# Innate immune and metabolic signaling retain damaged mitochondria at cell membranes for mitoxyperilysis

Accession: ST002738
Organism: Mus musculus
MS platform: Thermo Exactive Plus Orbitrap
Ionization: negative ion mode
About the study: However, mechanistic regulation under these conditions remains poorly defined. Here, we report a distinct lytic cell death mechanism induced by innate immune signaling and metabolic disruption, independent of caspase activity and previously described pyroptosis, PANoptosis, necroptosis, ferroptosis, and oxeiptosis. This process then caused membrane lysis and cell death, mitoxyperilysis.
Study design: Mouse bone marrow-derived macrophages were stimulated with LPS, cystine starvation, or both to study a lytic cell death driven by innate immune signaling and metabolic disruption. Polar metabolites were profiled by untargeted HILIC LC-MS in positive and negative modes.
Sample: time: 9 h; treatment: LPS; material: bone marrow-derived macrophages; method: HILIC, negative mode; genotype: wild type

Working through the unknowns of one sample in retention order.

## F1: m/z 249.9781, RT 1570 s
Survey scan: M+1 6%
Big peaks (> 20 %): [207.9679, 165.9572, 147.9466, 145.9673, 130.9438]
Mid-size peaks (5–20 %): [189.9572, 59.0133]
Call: Likely inorganic or metal-containing ion. (p = 0.80)

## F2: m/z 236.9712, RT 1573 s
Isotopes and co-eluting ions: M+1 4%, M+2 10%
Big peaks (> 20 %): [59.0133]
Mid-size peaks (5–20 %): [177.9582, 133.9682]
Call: Small ions: 59.0133 C2H3O2-. Ranked ion formulas (unconfirmed): C6H5O8S- (score 0.70, explains 89%). The first would be C6H6O8S as [M-H]-. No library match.

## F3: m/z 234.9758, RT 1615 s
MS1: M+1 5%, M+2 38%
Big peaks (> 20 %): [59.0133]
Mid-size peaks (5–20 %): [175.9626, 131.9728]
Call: Small ions: 59.0133 C2H3O2-. Ranked ion formulas (unconfirmed): C6H4ClN2O6- (score 0.24, explains 100%). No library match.

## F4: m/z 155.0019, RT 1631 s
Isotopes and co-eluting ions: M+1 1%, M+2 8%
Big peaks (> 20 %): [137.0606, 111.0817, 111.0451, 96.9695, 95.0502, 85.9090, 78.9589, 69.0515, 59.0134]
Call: Small ions: 59.0134 C2H3O2-. No formula scored well. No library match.

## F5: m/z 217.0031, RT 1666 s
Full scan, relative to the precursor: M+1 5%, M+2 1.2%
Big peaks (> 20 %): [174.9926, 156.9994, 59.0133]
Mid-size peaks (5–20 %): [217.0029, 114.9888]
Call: Losses from the precursor: C2H2O to 174.9926. Small ions: 59.0133 C2H3O2-. Ranked ion formulas (unconfirmed): C4H11O6P2- (score 0.31, explains 69%). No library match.

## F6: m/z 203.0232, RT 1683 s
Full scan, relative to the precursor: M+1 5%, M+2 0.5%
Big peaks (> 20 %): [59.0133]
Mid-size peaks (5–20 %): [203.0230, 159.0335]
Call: Small ions: 59.0133 C2H3O2-. Ranked ion formulas (unconfirmed): C6H8N2O4P- (score 0.22, explains 91%); C4H11O7S- (score 0.22, explains 57%). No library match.

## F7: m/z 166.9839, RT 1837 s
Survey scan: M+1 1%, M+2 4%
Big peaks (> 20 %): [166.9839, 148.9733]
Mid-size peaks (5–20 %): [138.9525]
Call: Likely iron adduct ion: FeC3H11O2S-. A better scan would help confirm this. (p = 0.80)

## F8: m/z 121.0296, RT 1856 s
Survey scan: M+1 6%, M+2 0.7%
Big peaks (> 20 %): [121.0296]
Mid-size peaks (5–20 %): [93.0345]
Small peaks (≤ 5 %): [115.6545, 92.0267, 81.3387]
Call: Likely formula C7H6O2 ([M-H]-, ion C7H5O2-). Class: Organooxygen compounds. (p = 1.00).
Annotated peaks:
92.0267 C6H4O-•
93.0345 C6H5O- loss of CO
121.0296 C7H5O2- (precursor)
Candidates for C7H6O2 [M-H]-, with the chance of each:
4-hydroxybenzaldehyde, O=Cc1ccc(O)cc1 30%
3-Hydroxybenzaldehyde, O=Cc1cccc(O)c1 21%
3-(hydroxymethylidene)cyclopenta-1,4-diene-1-carbaldehyde, O=CC1=CC(=CO)C=C1 18%
not listed 31%

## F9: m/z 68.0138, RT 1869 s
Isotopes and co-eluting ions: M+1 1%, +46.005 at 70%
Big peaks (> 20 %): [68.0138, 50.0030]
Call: Likely formula C3H3NO ([M-H]-, ion C3H2NO-). (p = 0.89).
Annotated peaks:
50.0030 C3N- loss of H2O
68.0138 C3H2NO- (precursor)
Candidates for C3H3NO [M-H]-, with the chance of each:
2-aminocycloprop-2-en-1-one, Nc1cc1=O 6%
Propiolamide, C#CC(N)=O 6%
3-iminoprop-2-enal, N=C=CC=O 6%
Isoxazole, c1cnoc1 3%
not listed 79%

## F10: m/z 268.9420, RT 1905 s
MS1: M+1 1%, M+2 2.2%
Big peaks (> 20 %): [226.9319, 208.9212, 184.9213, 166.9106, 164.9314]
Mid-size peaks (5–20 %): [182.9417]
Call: Likely inorganic or metal-containing ion. (p = 0.80)

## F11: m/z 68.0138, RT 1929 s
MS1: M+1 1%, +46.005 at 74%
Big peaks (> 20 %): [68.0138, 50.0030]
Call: Likely formula C3H3NO ([M-H]-, ion C3H2NO-). (p = 0.90).
Annotated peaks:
50.0030 C3N- loss of H2O
68.0138 C3H2NO- (precursor)

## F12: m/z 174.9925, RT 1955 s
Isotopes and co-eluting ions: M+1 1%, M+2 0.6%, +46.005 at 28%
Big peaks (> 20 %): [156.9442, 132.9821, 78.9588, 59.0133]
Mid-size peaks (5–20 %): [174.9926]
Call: Likely inorganic or metal-containing ion. (p = 0.80)

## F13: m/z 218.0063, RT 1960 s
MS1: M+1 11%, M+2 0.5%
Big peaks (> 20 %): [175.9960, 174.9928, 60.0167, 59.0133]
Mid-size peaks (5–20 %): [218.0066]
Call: Losses from the precursor: C2H2O to 175.9960. Small ions: 59.0133 C2H3O2-. No formula scored well. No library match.

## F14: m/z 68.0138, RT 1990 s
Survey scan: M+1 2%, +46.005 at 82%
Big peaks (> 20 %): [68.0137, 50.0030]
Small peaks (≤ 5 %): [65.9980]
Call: Likely formula C3H3NO ([M-H]-, ion C3H2NO-). (p = 0.90).
Annotated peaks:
50.0030 C3N- loss of H2O
68.0137 C3H2NO- (precursor)

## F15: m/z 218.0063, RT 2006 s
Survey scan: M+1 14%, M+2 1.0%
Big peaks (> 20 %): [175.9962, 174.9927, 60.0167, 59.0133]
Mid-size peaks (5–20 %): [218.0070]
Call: Losses from the precursor: C2H2O to 175.9962. Small ions: 59.0133 C2H3O2-. No formula scored well. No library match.

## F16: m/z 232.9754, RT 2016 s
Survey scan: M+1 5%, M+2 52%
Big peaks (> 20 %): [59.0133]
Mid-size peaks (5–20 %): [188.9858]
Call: Small ions: 59.0133 C2H3O2-. Ranked ion formulas (unconfirmed): C7H5O7S- (score 0.59, explains 85%). The first would be C7H6O7S as [M-H]-. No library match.

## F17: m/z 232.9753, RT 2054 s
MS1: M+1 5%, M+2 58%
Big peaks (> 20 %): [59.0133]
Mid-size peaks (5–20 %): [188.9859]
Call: Small ions: 59.0133 C2H3O2-. Ranked ion formulas (unconfirmed): C7H5O7S- (score 0.59, explains 85%). The first would be C7H6O7S as [M-H]-. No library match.

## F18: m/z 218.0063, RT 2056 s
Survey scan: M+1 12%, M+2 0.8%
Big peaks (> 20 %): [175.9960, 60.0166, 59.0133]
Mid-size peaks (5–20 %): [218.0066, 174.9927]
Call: Losses from the precursor: C2H2O to 175.9960. Small ions: 59.0133 C2H3O2-. No formula scored well. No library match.

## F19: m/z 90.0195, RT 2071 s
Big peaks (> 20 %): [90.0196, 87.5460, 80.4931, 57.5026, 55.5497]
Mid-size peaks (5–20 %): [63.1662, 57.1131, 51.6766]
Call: Tentative composition C2H4NO3-. A better scan would help confirm this.

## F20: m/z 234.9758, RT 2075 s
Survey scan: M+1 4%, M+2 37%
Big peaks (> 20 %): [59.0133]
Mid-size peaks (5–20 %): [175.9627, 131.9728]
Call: Small ions: 59.0133 C2H3O2-. Ranked ion formulas (unconfirmed): C6H4ClN2O6- (score 0.36, explains 100%). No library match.

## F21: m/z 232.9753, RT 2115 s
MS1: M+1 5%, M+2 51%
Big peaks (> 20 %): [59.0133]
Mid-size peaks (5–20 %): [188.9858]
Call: Small ions: 59.0133 C2H3O2-. Ranked ion formulas (unconfirmed): C7H5O7S- (score 0.49, explains 79%). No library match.

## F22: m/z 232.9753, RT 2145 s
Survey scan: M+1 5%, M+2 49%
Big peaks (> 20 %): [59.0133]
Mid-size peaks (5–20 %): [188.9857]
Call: Small ions: 59.0133 C2H3O2-. Ranked ion formulas (unconfirmed): C7H5O7S- (score 0.29, explains 80%). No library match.

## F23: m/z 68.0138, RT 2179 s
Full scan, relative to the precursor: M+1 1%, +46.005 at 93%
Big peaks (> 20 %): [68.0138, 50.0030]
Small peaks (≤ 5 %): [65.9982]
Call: Likely formula C3H3NO ([M-H]-, ion C3H2NO-). (p = 0.90).
Annotated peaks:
50.0030 C3N- loss of H2O
68.0138 C3H2NO- (precursor)

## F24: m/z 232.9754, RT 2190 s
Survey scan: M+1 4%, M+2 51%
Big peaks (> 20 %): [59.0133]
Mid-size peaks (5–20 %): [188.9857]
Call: Small ions: 59.0133 C2H3O2-. Ranked ion formulas (unconfirmed): C7H5O7S- (score 0.59, explains 81%). The first would be C7H6O7S as [M-H]-. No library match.

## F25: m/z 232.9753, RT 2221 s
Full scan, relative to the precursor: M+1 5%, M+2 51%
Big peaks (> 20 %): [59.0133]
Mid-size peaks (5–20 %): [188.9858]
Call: Small ions: 59.0133 C2H3O2-. Ranked ion formulas (unconfirmed): C7H5O7S- (score 0.59, explains 87%). The first would be C7H6O7S as [M-H]-. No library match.

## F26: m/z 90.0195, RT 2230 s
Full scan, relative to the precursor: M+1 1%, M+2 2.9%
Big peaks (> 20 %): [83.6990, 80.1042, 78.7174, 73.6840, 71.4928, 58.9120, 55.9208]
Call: Tentative composition C2H4NO3-. Some main peaks are unassigned, so the spectrum may be mixed.

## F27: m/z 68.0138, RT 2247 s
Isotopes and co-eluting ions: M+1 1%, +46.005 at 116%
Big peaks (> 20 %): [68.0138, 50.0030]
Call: Likely formula C3H3NO ([M-H]-, ion C3H2NO-). (p = 0.91).
Annotated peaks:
50.0030 C3N- loss of H2O
68.0138 C3H2NO- (precursor)

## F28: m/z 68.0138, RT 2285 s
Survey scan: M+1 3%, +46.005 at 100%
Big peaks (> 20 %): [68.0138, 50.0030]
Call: Likely formula C3H3NO ([M-H]-, ion C3H2NO-). (p = 0.91).
Annotated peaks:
50.0030 C3N- loss of H2O
68.0138 C3H2NO- (precursor)

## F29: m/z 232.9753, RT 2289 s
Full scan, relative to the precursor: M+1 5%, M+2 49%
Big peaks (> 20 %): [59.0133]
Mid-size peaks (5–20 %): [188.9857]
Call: Small ions: 59.0133 C2H3O2-. Ranked ion formulas (unconfirmed): C7H5O7S- (score 0.26, explains 78%). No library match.

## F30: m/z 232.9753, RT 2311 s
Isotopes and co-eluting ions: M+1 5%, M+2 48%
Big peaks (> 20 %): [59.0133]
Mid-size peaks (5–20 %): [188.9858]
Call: Small ions: 59.0133 C2H3O2-. Ranked ion formulas (unconfirmed): C7H5O7S- (score 0.34, explains 85%). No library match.

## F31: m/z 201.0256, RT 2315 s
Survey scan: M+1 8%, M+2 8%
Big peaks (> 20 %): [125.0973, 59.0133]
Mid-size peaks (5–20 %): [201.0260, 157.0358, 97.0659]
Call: No formula scored well. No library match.

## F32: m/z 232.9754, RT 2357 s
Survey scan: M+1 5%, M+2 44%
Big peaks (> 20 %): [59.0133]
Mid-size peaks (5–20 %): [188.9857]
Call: Small ions: 59.0133 C2H3O2-. Ranked ion formulas (unconfirmed): C7H5O7S- (score 0.22, explains 84%). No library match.

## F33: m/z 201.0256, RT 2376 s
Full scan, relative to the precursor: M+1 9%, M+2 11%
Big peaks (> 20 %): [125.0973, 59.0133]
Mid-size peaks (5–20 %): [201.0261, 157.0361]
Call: Losses from the precursor: CO2 to 157.0361. No formula scored well. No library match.

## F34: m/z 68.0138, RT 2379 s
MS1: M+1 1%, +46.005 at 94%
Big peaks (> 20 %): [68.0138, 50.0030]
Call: Likely formula C3H3NO ([M-H]-, ion C3H2NO-). (p = 0.91).
Annotated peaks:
50.0030 C3N- loss of H2O
68.0138 C3H2NO- (precursor)
